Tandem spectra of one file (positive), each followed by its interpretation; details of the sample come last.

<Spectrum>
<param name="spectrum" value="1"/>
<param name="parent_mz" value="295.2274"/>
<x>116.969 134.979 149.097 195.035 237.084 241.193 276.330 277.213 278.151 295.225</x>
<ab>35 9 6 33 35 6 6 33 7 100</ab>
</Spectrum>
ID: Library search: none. No confident formula. Small ions: 149.097 C10H13O+. Retention 0.6 min.

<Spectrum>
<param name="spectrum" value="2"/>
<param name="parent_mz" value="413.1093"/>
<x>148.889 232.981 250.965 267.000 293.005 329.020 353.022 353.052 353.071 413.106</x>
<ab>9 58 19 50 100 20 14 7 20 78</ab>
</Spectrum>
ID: Reads as siloxane background ion. A better scan would help confirm this. Retention 1.3 min.

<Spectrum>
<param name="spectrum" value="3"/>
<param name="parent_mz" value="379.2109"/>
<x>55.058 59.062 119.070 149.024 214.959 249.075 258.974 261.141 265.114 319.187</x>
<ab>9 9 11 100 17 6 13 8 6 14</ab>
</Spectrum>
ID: Fragment formulas: 249.075 C13H13O5+, 149.024 C8H5O3+, 119.070 C5H11O3+. Tentative composition C21H31O6+. Likely class: Benzene and substituted derivatives. Retention 1.4 min.

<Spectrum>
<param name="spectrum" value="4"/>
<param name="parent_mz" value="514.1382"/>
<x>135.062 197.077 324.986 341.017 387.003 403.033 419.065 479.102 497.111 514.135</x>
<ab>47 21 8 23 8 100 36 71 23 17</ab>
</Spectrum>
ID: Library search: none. No confident formula. Losses from the precursor: NH3 to 497.111, H2O + NH3 to 479.102. Retention 2.9 min.

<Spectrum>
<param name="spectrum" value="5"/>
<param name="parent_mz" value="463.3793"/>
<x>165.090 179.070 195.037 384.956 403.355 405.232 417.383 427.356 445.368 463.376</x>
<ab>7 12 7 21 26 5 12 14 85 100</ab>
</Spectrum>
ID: Assigned ions: 445.368 C29H49O3+, 427.356 C29H47O2+, 179.070 C10H11O3+, 165.090 C10H13O2+. Tentative composition C29H51O4+. Retention 3.2 min.

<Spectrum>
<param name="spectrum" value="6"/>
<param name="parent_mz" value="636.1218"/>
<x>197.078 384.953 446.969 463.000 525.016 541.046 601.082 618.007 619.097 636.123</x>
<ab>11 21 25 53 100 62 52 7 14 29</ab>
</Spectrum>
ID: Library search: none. Formula candidates: C27H26NO17+ (83% of fragment height). Top candidate: [M+NH4]+ of C27H22O17. Losses from the precursor: NH3 to 619.097. Retention 3.2 min.

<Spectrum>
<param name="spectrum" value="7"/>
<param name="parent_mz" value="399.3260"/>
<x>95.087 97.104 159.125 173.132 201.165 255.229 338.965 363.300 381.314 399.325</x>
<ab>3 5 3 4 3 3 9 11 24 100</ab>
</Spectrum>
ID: Fragment formulas: 381.314 C27H41O+, 201.165 C15H21+, 173.132 C13H17+. Tentative composition C27H43O2+. Retention 3.2 min.

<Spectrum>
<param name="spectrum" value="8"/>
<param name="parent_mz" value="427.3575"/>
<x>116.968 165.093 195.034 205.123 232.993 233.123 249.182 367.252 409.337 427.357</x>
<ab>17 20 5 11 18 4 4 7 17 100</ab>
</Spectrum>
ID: Tentative composition C29H47O2+. A better scan would help confirm this. Retention 3.3 min.

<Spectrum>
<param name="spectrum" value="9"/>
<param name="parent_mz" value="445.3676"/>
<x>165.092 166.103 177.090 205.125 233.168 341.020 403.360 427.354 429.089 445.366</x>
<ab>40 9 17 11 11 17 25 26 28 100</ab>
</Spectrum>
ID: Tentative composition C29H49O3+. Retention 3.3 min.

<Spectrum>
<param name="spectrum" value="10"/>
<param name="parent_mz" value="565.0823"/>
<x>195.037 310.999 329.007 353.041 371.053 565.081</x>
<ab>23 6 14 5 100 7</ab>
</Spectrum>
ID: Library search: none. Formula candidates: C27H22N2O8PS+ (100% of fragment height). Retention 3.3 min.

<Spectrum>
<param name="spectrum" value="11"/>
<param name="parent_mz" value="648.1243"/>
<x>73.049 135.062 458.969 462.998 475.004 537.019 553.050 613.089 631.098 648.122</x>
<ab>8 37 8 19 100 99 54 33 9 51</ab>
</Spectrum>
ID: Reads as siloxane background ion. A better scan would help confirm this. Retention 3.8 min.

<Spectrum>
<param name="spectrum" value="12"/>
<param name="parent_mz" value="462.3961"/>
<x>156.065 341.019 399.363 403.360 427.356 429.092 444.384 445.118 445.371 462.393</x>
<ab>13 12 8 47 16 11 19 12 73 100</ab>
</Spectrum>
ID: Tentative composition C29H52NO3+. A better scan would help confirm this. Retention 3.9 min.

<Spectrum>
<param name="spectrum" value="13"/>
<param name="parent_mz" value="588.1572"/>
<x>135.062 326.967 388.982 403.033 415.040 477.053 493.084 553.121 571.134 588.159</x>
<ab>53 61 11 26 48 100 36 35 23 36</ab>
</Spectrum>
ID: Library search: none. No confident formula. Losses from the precursor: H2O + NH3 to 553.121. Retention 4.0 min.

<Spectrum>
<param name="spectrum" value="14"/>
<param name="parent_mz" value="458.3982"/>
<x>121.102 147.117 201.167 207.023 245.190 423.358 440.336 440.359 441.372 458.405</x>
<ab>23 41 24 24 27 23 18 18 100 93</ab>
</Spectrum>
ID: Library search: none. Formula candidates: C30H52NO2+ (56% of fragment height). Top candidate: [M+H]+ of C30H51NO2. If C30H52NO2+: main product ions: 441.372 C30H49O2+, 245.190 C17H25O+, 147.117 C11H15+, 121.102 C9H13+. Losses from the precursor: NH3 to 441.372. Retention 4.0 min.

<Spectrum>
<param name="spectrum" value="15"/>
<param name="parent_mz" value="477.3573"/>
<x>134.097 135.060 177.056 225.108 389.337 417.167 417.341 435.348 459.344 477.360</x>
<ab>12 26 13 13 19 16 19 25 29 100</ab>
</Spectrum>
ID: Tentative composition C29H49O5+. A better scan would help confirm this. Retention 4.2 min.

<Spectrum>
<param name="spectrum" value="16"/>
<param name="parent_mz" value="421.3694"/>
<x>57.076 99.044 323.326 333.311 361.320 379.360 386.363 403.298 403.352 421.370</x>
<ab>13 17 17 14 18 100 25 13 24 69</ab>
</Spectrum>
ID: Tentative composition C27H49O3+. A better scan would help confirm this. Retention 4.4 min.

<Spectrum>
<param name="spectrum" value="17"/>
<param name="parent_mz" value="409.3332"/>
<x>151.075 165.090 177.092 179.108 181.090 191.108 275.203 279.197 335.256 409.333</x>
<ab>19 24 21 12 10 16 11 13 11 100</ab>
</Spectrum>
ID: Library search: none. Formula candidates: C25H45O4+ (46% of fragment height). Top candidate: [M+H]+ of C25H44O4. If C25H45O4+: fragment formulas: 177.092 C11H13O2+, 165.090 C10H13O2+. Retention 4.6 min.

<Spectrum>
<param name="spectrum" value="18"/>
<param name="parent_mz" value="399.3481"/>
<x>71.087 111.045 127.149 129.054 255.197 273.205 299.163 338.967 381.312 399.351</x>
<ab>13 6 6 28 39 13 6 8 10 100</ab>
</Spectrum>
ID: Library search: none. No confident formula. Small ions: 127.149 C9H19+, 111.045 C6H7O2+. Retention 4.8 min.

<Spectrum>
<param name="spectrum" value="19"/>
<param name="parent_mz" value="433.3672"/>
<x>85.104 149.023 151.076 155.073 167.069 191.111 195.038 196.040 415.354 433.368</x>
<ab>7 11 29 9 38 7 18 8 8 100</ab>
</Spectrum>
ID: Tentative composition C28H49O3+. A better scan would help confirm this. Retention 4.9 min.

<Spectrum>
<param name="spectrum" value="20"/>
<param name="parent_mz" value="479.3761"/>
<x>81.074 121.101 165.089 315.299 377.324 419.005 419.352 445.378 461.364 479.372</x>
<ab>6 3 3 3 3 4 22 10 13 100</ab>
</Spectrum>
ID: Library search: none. No confident formula. Losses from the precursor: H2O to 461.364. Small ions: 121.101 C9H13+. Retention 5.0 min.

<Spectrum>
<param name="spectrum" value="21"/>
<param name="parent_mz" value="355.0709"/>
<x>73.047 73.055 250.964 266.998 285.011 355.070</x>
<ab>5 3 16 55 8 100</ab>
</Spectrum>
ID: Reads as siloxane background ion. Retention 5.4 min.

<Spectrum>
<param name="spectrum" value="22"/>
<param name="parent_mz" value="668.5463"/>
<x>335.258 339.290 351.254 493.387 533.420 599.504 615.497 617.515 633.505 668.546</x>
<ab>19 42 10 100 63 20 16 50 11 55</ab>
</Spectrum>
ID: Assigned ions: 493.387 C30H53O5+, 339.290 C21H39O3+, 335.258 C21H35O3+. Tentative composition C39H74NO7+. Retention 5.8 min.

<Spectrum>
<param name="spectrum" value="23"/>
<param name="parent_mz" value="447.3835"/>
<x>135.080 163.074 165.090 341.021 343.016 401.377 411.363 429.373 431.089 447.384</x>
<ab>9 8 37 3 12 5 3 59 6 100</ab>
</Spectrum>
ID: Tentative composition C29H51O3+. Another ion of the same compound would help confirm this. Retention 6.1 min.

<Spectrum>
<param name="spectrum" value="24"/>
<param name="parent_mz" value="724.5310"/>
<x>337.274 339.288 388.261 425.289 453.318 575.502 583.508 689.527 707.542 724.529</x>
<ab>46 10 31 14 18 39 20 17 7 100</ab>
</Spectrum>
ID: Tentatively the lipid PE O-36:5 (C41H74NO7P, [M+H]+). A better scan would help confirm this. Retention 6.3 min.

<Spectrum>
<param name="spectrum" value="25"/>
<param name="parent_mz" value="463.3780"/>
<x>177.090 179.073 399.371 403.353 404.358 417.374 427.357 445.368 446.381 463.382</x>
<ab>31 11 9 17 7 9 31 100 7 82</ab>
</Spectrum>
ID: Tentative composition C29H51O4+. Another ion of the same compound would help confirm this. Retention 6.5 min.

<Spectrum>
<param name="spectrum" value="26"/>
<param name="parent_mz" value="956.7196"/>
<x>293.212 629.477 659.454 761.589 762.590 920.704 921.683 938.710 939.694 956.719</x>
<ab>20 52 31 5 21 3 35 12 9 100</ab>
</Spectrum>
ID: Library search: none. No confident formula. Losses from the precursor: NH3 to 939.694, H2O to 938.710, H2O + NH3 to 921.683. Retention 6.5 min.

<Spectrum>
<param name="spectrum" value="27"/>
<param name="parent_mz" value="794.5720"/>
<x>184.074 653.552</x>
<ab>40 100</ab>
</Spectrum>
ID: Tentative composition C45H81NO8P+. Likely class: Glycerophospholipids. Retention 6.8 min.

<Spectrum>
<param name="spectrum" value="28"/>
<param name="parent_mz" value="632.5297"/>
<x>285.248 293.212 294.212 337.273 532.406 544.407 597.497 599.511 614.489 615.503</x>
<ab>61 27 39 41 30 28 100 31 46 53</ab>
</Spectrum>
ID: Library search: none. No confident formula. Losses from the precursor: NH3 to 615.503. Retention 7.2 min.

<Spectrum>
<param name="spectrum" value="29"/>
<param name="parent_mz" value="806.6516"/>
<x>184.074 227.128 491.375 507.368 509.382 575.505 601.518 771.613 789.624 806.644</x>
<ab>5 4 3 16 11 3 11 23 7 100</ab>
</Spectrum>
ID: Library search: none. No confident formula. Losses from the precursor: NH3 to 789.624, H2O + NH3 to 771.613. Retention 7.3 min.

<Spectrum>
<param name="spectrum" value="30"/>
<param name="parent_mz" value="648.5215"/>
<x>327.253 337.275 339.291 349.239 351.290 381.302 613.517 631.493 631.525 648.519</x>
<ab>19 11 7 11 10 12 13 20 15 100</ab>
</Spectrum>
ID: Peaks explained: 631.493 C39H67O6+, 381.302 C23H41O4+, 349.239 C21H33O4+, 327.253 C19H35O4+. Tentative composition C39H70NO6+. Retention 7.4 min.

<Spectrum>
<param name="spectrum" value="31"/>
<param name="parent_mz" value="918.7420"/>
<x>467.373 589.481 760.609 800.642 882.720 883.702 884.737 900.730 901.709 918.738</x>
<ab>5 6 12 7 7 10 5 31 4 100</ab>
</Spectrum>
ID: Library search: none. No confident formula. Losses from the precursor: H2O to 900.730, H2O + NH3 to 883.702, 2 H2O to 882.720. Retention 7.5 min.

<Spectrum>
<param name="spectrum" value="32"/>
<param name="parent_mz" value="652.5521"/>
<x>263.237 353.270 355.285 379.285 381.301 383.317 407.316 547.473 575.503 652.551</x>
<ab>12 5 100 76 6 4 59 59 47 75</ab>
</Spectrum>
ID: Assigned ions: 575.503 C37H67O4+, 547.473 C35H63O4+, 407.316 C25H43O4+, 379.285 C23H39O4+, 355.285 C21H39O4+, 263.237 C18H31O+. Tentative composition C39H74NO6+. Retention 8.0 min.

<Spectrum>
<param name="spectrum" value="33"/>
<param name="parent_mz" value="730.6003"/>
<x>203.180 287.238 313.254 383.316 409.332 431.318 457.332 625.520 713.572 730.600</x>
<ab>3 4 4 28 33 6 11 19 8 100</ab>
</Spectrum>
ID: Fragment formulas: 625.520 C41H69O4+, 409.332 C25H45O4+, 383.316 C23H43O4+. Tentative composition C45H80NO6+. Retention 8.5 min.

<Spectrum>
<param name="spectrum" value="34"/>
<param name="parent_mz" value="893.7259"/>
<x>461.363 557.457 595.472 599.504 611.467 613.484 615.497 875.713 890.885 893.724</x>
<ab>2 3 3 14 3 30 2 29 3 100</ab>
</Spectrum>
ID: Peaks explained: 875.713 C57H95O6+, 613.484 C39H65O5+, 611.467 C39H63O5+, 599.504 C39H67O4+, 595.472 C39H63O4+, 557.457 C36H61O4+. Tentative composition C57H97O7+. Retention 8.7 min.

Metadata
Species named by the depositors: Homo sapiens/Rattus norvegicus
Method: QTOF positive mode
Dataset: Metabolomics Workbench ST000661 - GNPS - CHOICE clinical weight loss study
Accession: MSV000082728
